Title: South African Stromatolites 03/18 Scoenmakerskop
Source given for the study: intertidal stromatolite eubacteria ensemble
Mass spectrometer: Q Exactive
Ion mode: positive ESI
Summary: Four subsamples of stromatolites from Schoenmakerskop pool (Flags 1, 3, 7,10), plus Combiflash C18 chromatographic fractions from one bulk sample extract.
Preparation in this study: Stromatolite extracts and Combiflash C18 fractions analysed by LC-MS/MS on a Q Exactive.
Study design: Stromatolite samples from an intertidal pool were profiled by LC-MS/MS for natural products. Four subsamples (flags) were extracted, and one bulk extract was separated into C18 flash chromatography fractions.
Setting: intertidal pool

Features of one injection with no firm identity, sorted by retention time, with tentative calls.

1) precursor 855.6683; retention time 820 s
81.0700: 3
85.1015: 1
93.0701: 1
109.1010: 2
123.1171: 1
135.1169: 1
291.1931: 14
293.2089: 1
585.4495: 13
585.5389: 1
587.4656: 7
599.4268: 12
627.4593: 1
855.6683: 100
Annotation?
Best ion formula, uncertain: C51H92NaO8+.
Annotated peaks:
  81.0700 C6H9+
  85.1015 C6H13+
  93.0701 C7H9+
  109.1010 C8H13+
  123.1171 C9H15+
  135.1169 C10H15+
  291.1931 C16H28NaO3+
  293.2089 C16H30NaO3+
  585.4495 C35H62NaO5+
  599.4268 C35H60NaO6+
  627.4593 C37H64NaO6+
  855.6683 precursor

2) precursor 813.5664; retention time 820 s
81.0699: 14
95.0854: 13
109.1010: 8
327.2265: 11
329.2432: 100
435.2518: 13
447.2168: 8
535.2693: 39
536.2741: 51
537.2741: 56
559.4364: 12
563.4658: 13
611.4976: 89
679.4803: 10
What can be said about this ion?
Fragments with one fitting formula: 109.1010 C8H13+, 95.0854 C7H11+, 81.0699 C6H9+. No confident formula. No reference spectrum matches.

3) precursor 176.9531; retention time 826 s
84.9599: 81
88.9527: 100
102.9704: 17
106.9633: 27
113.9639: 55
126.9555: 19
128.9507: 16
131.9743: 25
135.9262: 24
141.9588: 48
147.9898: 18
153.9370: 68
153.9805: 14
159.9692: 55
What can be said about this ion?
Likely inorganic or metal-containing ion.

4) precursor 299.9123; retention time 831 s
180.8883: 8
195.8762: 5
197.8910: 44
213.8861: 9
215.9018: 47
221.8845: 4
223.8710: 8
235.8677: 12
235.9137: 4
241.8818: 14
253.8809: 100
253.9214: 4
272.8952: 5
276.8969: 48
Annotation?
Likely inorganic or metal-containing ion.
